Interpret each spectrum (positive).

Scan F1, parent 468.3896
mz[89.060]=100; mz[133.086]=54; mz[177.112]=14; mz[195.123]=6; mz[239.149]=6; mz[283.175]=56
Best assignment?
Ion C24H54NO7+, likely [M+NH4]+ of C24H50O7; structure open. Estimated probability 0.84. Retention time: 12.8 min.
Chance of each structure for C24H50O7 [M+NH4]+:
Hexaethylene glycol monododecyl ether, CCCCCCCCCCCCOCCOCCOCCOCCOCCOCCO (0.38)
CCCCCCCCCCC(C)OCCOCCOCCOCCOCCOCCO (in silico) (0.05)
other (0.57)
Annotated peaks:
283.175 C12H27O7+
239.149 C10H23O6+
195.123 C8H19O5+

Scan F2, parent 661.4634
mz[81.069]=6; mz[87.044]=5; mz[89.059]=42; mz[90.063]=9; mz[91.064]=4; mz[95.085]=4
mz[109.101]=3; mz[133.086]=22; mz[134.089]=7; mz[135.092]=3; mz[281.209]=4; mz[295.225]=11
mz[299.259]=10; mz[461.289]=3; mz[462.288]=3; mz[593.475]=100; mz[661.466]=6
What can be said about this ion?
Ion C37H66NaO8+, likely [M+Na]+ of C37H66O8; structure open. A better scan would help confirm this. Estimated probability 0.77. Retention time: 12.7 min.
Annotated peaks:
661.466 C37H66NaO8+ (precursor)
299.259 C18H35O3+
295.225 C16H32NaO3+
281.209 C15H30NaO3+
87.044 C4H7O2+
81.069 C6H9+

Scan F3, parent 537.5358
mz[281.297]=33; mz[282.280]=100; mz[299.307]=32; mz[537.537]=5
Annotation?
Likely N-[2-(hexadecanoylamino)ethyl]hexadecanamide, CCCCCCCCCCCCCCCC(=O)NCCNC(=O)CCCCCCCCCCCCCCC or a close isomer (C34H68N2O2, [M+H]+). Estimated probability 0.73. Retention time: 12.8 min.
Chance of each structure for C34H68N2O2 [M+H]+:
N-[2-(hexadecanoylamino)ethyl]hexadecanamide, CCCCCCCCCCCCCCCC(=O)NCCNC(=O)CCCCCCCCCCCCCCC (0.73)
2-hexyl-N-[2-(2-hexyldecanoylamino)ethyl]decanamide, CCCCCCCCC(CCCCCC)C(=O)NCCNC(=O)C(CCCCCC)CCCCCCCC (0.04)
other (0.23)
Annotated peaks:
537.537 C34H69N2O2+ (precursor)
299.307 C18H39N2O+
282.280 C18H36NO+
281.297 C18H37N2+

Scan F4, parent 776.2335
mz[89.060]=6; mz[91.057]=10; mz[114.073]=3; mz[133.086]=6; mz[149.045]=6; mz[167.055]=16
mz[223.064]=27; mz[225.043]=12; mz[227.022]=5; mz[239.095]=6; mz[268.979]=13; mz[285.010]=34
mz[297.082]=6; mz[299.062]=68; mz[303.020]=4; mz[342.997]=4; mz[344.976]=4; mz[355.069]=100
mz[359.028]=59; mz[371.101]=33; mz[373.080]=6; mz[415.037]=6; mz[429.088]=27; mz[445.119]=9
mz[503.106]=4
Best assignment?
Reads as siloxane background ion. Estimated probability 0.95. Retention time: 12.8 min.

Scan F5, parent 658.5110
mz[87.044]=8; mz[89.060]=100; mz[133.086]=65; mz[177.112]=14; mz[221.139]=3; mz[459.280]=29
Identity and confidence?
Ion C33H72NO11+, likely [M+NH4]+ of C33H68O11; structure open. Class: Organooxygen compounds. Estimated probability 0.78. Retention time: 12.8 min.
Chance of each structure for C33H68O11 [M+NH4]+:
C13-Alcohol-10-ethoxylate, CCCCCCCCCCCCCOCCOCCOCCOCCOCCOCCOCCOCCOCCOCCO (0.23)
CCCCCCCCCCCC(C)OCCOCCOCCOCCOCCOCCOCCOCCOCCOCCO (0.20)
CC(C)CCCCCCCCCCOCCOCCOCCOCCOCCOCCOCCOCCOCCOCCO (0.05)
other (0.52)
Annotated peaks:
459.280 C20H43O11+
89.060 C4H9O2+
87.044 C4H7O2+

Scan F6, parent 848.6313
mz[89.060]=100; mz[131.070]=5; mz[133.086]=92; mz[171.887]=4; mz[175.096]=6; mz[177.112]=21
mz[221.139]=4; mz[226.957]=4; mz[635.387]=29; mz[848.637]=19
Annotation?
Tentative composition C42H90NO15+. Estimated probability 0.58. Retention time: 12.7 min.
Chance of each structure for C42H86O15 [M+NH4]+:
CCCCCCCCCCCCCCOCCOCCOCCOCCOCCOCCOCCOCCOCCOCCOCCOCCOCCOCCO (0.46)
other (0.54)
Annotated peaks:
848.637 C42H90NO15+ (precursor)
635.387 C28H59O15+
221.139 C10H21O5+
175.096 C8H15O4+
131.070 C6H11O3+
89.060 C4H9O2+

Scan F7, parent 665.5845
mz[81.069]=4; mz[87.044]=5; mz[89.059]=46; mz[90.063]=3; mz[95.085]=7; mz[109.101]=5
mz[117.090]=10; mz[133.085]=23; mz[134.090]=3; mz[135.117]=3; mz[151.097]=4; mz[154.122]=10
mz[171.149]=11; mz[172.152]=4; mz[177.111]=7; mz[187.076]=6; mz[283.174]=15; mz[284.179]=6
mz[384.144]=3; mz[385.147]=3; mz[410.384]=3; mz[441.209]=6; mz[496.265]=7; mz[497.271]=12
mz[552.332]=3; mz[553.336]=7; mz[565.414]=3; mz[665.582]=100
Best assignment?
Ion C40H77N2O5+, likely [M+H]+ of C40H76N2O5; structure open. A better scan would help confirm this. Estimated probability 0.87. Retention time: 12.7 min.
Chance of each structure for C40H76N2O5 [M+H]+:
CCCCCCCCCCCCCC(CC(=O)NC(CCCN)C(=O)O)OC(=O)CCCCCCCCCC1CC1CCCCCC (0.08)
CCCCCCCCCC=CCCCCCCCC(=O)OC(CCCCCCCC)CCCCCCC(=O)NC(CCCN)C(=O)O (0.06)
other (0.86)
Annotated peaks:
665.582 C40H77N2O5+ (precursor)
187.076 C12H11O2+
171.149 C9H19N2O+
154.122 C9H16NO+
151.097 C6H15O4+
135.117 C10H15+
117.090 C6H13O2+
109.101 C8H13+
95.085 C7H11+
87.044 C4H7O2+
81.069 C6H9+

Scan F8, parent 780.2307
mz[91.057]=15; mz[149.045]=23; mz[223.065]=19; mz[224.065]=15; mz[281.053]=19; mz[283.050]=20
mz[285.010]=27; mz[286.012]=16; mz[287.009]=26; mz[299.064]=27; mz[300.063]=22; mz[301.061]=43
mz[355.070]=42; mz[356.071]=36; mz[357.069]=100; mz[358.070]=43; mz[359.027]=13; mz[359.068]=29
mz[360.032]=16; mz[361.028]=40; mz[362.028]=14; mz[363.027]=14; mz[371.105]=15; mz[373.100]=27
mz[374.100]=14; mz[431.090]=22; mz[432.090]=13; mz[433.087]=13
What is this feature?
No confident formula. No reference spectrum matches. Retention time: 12.8 min.

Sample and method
Mass spectrometer: Orbitrap ID-X
This injection: method: Orbitrap ID-X LC-MS/MS; run type: blank
Title: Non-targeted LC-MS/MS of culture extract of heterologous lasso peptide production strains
